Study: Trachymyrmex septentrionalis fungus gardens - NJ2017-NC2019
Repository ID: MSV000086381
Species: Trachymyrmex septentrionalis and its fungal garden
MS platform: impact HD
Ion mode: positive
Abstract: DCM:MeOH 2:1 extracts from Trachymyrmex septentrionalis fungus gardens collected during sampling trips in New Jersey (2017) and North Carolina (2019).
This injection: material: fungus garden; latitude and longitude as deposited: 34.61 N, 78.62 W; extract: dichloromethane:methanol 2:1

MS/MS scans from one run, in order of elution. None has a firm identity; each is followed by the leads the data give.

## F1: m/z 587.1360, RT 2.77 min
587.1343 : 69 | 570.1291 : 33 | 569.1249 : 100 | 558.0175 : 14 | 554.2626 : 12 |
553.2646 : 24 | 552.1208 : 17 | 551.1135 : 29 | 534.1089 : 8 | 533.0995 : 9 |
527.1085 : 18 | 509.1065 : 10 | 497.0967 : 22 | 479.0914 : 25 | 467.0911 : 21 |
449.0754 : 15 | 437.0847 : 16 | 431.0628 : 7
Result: Tentative composition C26H28NaO14+. This scan alone may not settle the call.

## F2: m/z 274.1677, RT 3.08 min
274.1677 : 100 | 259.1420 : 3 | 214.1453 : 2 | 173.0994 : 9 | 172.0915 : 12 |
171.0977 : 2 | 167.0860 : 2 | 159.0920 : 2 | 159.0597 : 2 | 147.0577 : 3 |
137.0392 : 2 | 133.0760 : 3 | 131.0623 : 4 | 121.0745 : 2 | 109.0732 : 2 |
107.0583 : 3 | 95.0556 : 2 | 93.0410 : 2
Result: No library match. No confident formula. Neutral losses: C2H4O2 to 214.1453. Small ions: 159.0920 C10H11N2+. Possible markers: 159.0920 (tryptophan immonium).

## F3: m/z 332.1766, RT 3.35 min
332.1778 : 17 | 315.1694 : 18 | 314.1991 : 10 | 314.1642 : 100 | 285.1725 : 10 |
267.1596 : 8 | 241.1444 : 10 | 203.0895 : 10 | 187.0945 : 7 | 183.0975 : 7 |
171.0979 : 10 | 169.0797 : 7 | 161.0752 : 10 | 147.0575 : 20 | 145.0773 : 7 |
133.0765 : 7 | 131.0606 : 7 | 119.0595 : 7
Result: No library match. Tentative formulas, best first: C21H22N3O+, score 0.55. If right, neutral C21H21N3O, [M+H]+. Assuming C21H22N3O+: fragments: 314.1642 C21H20N3+, 131.0606 C8H7N2+, 119.0595 C7H7N2+. Neutral losses: H2O to 314.1642.

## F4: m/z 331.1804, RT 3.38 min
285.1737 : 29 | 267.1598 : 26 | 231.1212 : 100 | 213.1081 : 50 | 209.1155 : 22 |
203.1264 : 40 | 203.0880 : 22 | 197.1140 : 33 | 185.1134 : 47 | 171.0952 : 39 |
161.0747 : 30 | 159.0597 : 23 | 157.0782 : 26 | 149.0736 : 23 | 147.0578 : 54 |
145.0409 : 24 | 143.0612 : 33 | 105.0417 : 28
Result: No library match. No confident formula. Neutral losses: CH2O2 to 285.1737.

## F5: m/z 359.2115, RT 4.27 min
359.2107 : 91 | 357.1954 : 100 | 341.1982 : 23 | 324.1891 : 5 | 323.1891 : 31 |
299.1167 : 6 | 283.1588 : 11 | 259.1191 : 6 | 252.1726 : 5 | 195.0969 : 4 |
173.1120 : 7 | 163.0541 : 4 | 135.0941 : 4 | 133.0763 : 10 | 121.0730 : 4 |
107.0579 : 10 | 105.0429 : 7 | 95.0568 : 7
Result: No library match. Tentative formulas, best first: C16H31N4O3S+, score 0.09. Neutral losses: 2 H2O to 323.1891.

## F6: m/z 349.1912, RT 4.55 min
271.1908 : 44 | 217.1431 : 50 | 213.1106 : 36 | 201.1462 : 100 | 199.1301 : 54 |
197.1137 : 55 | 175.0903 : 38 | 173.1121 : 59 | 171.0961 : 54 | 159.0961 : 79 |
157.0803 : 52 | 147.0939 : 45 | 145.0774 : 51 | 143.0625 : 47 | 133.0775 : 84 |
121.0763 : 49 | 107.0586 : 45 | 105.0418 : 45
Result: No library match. No confident formula. Small ions: 121.0763 C7H9N2+.

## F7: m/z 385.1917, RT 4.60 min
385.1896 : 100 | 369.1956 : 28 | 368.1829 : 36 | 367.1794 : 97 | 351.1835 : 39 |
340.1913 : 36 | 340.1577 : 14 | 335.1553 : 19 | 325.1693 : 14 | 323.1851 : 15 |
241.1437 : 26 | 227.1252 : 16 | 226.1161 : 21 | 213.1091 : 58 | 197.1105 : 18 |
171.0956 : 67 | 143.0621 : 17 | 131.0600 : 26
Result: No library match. No confident formula. Neutral losses: H2O to 367.1794, C2H4O2 to 325.1693. Small ions: 131.0600 C8H7N2+.

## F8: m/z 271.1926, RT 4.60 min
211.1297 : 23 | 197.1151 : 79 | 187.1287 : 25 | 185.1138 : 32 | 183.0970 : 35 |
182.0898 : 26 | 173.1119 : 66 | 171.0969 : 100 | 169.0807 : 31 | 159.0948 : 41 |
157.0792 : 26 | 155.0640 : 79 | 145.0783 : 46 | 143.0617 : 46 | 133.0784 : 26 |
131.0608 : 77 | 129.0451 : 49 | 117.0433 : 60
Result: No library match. No confident formula. Small ions: 131.0608 C8H7N2+, 129.0451 C8H5N2+.

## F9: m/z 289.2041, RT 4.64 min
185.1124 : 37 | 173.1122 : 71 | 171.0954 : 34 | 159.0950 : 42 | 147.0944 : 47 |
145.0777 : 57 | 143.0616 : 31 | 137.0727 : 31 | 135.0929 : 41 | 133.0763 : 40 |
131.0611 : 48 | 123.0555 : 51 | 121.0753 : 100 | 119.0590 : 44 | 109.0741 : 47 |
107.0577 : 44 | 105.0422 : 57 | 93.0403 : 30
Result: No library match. No confident formula. Small ions: 123.0555 C6H7N2O+.

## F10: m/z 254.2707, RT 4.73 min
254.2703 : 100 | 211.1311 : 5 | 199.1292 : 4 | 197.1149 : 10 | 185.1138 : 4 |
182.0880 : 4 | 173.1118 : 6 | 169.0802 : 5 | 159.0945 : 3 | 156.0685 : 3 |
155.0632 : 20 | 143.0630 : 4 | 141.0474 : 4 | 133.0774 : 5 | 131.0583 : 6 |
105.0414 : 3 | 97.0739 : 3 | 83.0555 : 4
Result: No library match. No confident formula.

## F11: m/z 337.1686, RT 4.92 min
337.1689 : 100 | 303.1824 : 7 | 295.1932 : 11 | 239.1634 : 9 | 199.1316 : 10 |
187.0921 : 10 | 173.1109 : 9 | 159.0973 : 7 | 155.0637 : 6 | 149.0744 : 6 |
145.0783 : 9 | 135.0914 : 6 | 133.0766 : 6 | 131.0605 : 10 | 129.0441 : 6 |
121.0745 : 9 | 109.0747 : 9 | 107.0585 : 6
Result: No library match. No confident formula. Small ions: 135.0914 C8H11N2+, 131.0605 C8H7N2+.

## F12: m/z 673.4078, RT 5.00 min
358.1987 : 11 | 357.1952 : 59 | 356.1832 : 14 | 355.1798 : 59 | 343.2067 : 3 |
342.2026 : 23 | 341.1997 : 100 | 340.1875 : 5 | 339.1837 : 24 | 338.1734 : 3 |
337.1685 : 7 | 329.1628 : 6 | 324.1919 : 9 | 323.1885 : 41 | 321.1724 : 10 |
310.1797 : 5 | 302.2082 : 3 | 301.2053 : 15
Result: Tentative composition C40H58NaO7+. This ion alone may not settle the call. Some main peaks are unassigned, so the spectrum may be mixed.

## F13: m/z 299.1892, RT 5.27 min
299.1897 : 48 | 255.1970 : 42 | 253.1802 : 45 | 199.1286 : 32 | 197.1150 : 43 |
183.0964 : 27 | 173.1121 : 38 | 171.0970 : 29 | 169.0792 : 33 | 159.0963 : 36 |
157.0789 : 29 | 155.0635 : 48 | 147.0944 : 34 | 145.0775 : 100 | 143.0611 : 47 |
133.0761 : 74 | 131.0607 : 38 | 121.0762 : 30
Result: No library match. No confident formula. Small ions: 121.0762 C7H9N2+.

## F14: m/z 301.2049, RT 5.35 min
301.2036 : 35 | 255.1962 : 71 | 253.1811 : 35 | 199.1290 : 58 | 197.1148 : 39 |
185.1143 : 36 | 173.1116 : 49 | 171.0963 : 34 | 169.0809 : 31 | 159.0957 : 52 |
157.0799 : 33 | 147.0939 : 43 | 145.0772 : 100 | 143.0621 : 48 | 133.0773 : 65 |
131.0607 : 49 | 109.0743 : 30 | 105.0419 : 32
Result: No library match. No confident formula.

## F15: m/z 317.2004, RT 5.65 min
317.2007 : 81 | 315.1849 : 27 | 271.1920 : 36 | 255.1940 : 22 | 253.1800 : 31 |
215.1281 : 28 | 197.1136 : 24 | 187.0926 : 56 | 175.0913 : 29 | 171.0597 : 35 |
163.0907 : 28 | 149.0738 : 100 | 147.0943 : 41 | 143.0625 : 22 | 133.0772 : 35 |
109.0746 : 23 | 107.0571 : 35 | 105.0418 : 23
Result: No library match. No confident formula.
